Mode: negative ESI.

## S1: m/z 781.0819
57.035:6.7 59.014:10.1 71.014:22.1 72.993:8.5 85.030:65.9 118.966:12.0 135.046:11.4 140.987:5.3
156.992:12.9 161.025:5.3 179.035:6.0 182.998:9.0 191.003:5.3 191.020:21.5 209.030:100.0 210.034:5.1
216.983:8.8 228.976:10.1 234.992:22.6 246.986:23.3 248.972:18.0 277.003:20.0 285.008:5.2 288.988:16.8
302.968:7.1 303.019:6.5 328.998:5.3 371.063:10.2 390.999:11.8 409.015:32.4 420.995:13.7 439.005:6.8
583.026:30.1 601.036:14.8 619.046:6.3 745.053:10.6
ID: Small ions: 85.030 C4H5O2-, 72.993 C2HO3-, 71.014 C3H3O2-, 59.014 C2H3O2-, 57.035 C3H5O-. CE 27.5.

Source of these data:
Study organism: Rhynchosia volubilis
Instrument: Q Exactive
Dataset: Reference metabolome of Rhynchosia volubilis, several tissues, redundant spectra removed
